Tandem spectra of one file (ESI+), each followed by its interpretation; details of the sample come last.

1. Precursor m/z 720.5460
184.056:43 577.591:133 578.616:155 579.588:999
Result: Tentative composition C39H77NO8P+. The selected precursor is its M+2 isotope peak. It comes off at 21.0 min.

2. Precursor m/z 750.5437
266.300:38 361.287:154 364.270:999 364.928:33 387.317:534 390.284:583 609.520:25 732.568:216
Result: Tentative composition C43H77NO7P+. This scan alone may not settle the call. It comes off at 20.5 min.

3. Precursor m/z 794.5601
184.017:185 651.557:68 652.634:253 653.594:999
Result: Tentative composition C45H79NO8P+. The selected precursor is its M+2 isotope peak. It comes off at 20.8 min.

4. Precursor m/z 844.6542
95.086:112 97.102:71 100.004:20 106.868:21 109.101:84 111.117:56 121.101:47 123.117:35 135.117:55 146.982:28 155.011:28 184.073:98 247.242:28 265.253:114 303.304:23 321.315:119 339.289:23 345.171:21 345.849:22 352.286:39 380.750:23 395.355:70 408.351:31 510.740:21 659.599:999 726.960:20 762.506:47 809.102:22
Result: By mass alone: 135.117 C10H15+, 111.117 C8H15+, 109.101 C8H13+, 97.102 C7H13+, 95.086 C7H11+. It comes off at 20.9 min.

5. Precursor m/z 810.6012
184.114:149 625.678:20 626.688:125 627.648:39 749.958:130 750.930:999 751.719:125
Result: Tentative composition C46H85NO8P+. This scan alone may not settle the call. Much of the strong signal is not assigned to this ion. It comes off at 20.8 min.

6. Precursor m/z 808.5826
95.086:21 146.982:999[C2H5NaO4P+] 184.074:26 265.253:51[C18H33O+] 467.255:67[C23H41NaO6P+] 603.537:426[C39H71O4+] 625.519:667 749.511:177[C41H75NaO8P+ loss of C3H9N] 808.585:61[C44H84NNaO8P+ (precursor)]
Result: Tentative composition C44H84NNaO8P+. Likely class: Glycerophospholipids. This scan alone may not settle the call. Estimated probability 0.75. It comes off at 20.7 min.

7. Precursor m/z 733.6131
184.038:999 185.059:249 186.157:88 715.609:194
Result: Tentative composition C41H84N2O6P+. The selected precursor is its M+2 isotope peak. Estimated probability 0.74. It comes off at 20.6 min.

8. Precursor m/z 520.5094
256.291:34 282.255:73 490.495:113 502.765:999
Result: Reads as inorganic or metal-containing ion. This scan alone may not settle the call. Estimated probability 0.78. It comes off at 20.9 min.

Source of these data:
Sample origin: Homo sapiens
Acquired on: LTQ Orbitrap Velos
Sample metadata: strain: HEK293T; time: 48 h; treatment: viral protein NSP4 plasmid; material: cells
Dataset: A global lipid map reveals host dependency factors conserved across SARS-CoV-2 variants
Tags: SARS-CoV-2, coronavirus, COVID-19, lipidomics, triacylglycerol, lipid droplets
